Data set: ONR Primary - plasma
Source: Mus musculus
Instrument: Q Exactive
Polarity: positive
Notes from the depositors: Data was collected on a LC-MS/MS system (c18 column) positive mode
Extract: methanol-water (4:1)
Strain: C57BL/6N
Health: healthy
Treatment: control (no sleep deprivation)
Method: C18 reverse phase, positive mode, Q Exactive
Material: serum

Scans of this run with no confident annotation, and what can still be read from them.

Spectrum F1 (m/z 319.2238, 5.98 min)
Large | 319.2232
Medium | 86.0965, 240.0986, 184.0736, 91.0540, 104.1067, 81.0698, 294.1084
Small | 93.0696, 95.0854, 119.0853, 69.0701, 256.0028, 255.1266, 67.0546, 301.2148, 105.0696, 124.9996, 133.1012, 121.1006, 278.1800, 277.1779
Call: Losses from the precursor: C3H6 to 277.1779. Fragments with one fitting formula: 121.1006 C9H13+, 119.0853 C9H11+, 105.0696 C8H9+, 104.1067 C5H14NO+, 95.0854 C7H11+, 93.0696 C7H9+, 91.0540 C7H7+, 86.0965 C5H12N+, 81.0698 C6H9+, 69.0701 C5H9+, 67.0546 C5H7+. Often a marker: 104.1067 (choline), 91.0540 (benzyl or tropylium); isomers are possible.

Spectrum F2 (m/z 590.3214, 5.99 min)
Large | 146.9817 [C2H5NaO4P+], 86.0965 [C5H12N+], 531.2480 [C27H41NaO7P+ (C3H9N lost)], 407.2558
Medium | 93.0699 [C7H9+], 385.2736 [C25H37O3+], 67.0546 [C5H7+], 79.0544 [C6H7+], 91.0542 [C7H7+], 81.0700 [C6H9+], 105.0699 [C8H9+], 119.0856 [C9H11+], 95.0855 [C7H11+], 104.1069 [C5H14NO+]
Small | 131.0855 [C10H11+], 590.3202 [C30H50NNaO7P+ precursor], 107.0855 [C8H11+], 117.0698, 71.0732, 133.1011, 532.2510, 145.1010
Call: A weak lead: LPC 22:6, C30H50NO7P, [M+Na]+.

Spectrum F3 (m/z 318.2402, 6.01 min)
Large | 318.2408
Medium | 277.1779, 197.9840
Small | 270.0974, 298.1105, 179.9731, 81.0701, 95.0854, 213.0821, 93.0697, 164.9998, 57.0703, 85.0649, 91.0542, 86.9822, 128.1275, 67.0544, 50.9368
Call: Composition C18H33NNaO2+; not identified further. This ion alone may not settle the call.

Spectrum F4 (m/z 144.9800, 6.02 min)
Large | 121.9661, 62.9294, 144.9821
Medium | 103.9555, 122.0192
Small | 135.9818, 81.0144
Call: Reads as inorganic or metal-containing ion. This scan alone may not settle the call.

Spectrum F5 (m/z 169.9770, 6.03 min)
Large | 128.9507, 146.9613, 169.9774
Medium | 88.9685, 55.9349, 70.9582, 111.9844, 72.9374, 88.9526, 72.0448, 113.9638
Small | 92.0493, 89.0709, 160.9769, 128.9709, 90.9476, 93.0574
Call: Reads as inorganic or metal-containing ion.

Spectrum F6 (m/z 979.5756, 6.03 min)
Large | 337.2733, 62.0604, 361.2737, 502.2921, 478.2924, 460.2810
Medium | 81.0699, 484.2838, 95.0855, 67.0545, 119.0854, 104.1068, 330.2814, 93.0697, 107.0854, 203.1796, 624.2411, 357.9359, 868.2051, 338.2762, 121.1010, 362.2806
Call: Fragments with one fitting formula: 121.1010 C9H13+, 119.0854 C9H11+, 107.0854 C8H11+, 104.1068 C5H14NO+, 95.0855 C7H11+, 93.0697 C7H9+, 81.0699 C6H9+, 67.0545 C5H7+, 62.0604 C2H8NO+.

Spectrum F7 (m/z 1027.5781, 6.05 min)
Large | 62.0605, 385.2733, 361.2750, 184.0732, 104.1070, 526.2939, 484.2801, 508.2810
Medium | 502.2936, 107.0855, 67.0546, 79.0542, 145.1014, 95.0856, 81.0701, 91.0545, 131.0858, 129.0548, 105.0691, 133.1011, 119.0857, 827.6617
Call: Fragments with one fitting formula: 145.1014 C11H13+, 133.1011 C10H13+, 131.0858 C10H11+, 129.0548 C6H9O3+, 119.0857 C9H11+, 107.0855 C8H11+, 104.1070 C5H14NO+, 95.0856 C7H11+, 91.0545 C7H7+, 81.0701 C6H9+, 79.0542 C6H7+, 67.0546 C5H7+, 62.0605 C2H8NO+. Often a marker: 104.1070 (choline); isomers are possible.

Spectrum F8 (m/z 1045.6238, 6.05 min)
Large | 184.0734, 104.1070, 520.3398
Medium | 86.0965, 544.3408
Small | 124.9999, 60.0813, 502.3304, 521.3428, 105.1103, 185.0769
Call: Fragments with one fitting formula: 104.1070 C5H14NO+, 86.0965 C5H12N+. Often a marker: 104.1070 (choline); isomers are possible.

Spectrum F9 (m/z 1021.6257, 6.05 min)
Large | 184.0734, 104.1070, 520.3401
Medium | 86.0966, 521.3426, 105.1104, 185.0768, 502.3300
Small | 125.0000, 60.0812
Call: Fragments with one fitting formula: 104.1070 C5H14NO+, 86.0966 C5H12N+. Often a marker: 104.1070 (choline); isomers are possible.

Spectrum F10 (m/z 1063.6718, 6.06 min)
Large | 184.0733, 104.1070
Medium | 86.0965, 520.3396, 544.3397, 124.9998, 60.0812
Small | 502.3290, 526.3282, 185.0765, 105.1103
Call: Fragments with one fitting formula: 104.1070 C5H14NO+, 86.0965 C5H12N+, 60.0812 C3H10N+. Often a marker: 104.1070 (choline); isomers are possible.

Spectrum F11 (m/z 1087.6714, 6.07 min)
Large | 104.1069 [C5H14NO+], 184.0733 [C5H15NO4P+]
Medium | 86.0965 [C5H12N+], 544.3396, 124.9998 [C2H6O4P+], 60.0812 [C3H10N+]
Small | 520.3394, 568.3400, 526.3285, 105.1102, 185.0767
Call: Best ion formula, uncertain: C56H101N2O14P2+.

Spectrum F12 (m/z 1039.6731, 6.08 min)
Large | 184.0734 [C5H15NO4P+], 104.1070 [C5H14NO+], 520.3398
Medium | 86.0965 [C5H12N+], 502.3304, 124.9997 [C2H6O4P+], 60.0811 [C3H10N+]
Small | 521.3436
Call: Best ion formula, uncertain: C52H101N2O14P2+. Class: Glycerophospholipids.

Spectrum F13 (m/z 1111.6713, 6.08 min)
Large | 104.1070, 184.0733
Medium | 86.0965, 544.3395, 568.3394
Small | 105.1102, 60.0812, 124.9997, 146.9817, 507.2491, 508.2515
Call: Fragments with one fitting formula: 104.1070 C5H14NO+, 86.0965 C5H12N+. Often a marker: 104.1070 (choline); isomers are possible.

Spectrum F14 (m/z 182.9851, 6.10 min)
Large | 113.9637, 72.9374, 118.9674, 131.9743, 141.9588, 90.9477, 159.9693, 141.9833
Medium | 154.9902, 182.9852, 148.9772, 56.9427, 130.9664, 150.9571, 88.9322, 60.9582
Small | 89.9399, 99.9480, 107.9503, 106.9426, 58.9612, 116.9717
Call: Reads as inorganic or metal-containing ion.

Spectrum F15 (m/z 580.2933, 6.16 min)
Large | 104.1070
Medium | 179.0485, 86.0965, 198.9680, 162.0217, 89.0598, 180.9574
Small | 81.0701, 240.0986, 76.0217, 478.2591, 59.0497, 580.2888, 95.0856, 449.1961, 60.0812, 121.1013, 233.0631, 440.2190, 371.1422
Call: Fragments with one fitting formula: 104.1070 C5H14NO+, 89.0598 C4H9O2+, 86.0965 C5H12N+. Often a marker: 104.1070 (choline); isomers are possible. Formula candidates: C28H47NNaO8S+ (97% of fragment height).

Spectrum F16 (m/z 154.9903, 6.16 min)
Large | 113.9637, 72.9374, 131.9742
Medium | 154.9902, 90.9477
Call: Reads as inorganic or metal-containing ion.

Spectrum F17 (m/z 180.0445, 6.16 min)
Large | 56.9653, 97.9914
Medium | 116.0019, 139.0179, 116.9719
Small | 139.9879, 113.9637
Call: Probably not a sample metabolite as such: calcium adduct ion, CaC6H10N3O+.

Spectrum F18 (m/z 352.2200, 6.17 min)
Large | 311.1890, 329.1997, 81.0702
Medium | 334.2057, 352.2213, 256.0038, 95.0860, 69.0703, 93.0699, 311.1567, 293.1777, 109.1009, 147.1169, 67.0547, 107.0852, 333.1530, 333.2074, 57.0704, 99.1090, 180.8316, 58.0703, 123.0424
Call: Fragments with one fitting formula: 147.1169 C11H15+, 109.1009 C8H13+, 107.0852 C8H11+, 95.0860 C7H11+, 93.0699 C7H9+, 81.0702 C6H9+, 69.0703 C5H9+, 67.0547 C5H7+, 57.0704 C4H9+.

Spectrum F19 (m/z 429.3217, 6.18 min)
Large | 129.0547 [C6H9O3+], 69.0339 [C4H5O+], 95.0858 [C7H11+], 111.0441 [C6H7O2+], 83.0492 [C5H7O+], 85.0285 [C4H5O2+], 121.1011 [C9H13+], 83.0857 [C6H11+], 69.0703 [C5H9+], 97.1011 [C7H13+], 109.1010 [C8H13+]
Medium | 55.0548 [C4H7+], 81.0337 [C5H5O+], 265.2522 [C18H33O+], 135.1169 [C10H15+], 81.0699 [C6H9+], 57.0339 [C3H5O+], 99.0441 [C5H7O2+], 119.0855 [C9H11+], 67.0546 [C5H7+], 147.0649 [C6H11O4+], 247.2423 [C18H31+]
Call: [M+H]+ of C24H44O6; a weak lead is Sorbitan monooleate, CCCCCCCCC=CCCCCCCCC(=O)OCC(O)C1OCC(O)C1O or something close to it. Class: Fatty Acyls.
Ranked candidates for C24H44O6 [M+H]+: 38% Sorbitan monooleate, CCCCCCCCC=CCCCCCCCC(=O)OCC(O)C1OCC(O)C1O | 5% CCCCCCCCC=CCCCCCCCC(=O)OC(CO)C1OCC(O)C1O | 57% other

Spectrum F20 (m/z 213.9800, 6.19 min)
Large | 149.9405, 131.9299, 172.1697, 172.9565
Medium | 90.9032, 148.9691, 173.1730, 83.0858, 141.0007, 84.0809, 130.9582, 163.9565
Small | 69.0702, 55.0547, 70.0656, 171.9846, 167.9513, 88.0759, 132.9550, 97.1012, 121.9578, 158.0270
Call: Reads as inorganic or metal-containing ion. This scan alone may not settle the call.

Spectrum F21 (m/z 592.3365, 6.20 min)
Large | 104.1070 [C5H14NO+], 533.2643 [C27H43NaO7P+ (C3H9N lost)]
Medium | 146.9818 [C2H5NaO4P+], 86.0965 [C5H12N+]
Small | 534.2704, 105.1103, 592.3380 [C30H52NNaO7P+ precursor], 89.0598, 60.0812, 59.0497
Call: A weak lead: LPC 22:5, C30H52NO7P, [M+Na]+.

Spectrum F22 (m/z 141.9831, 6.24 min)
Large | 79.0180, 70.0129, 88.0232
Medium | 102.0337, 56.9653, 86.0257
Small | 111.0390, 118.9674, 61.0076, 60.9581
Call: Fragments with one fitting formula: 79.0180 C5H3O+.
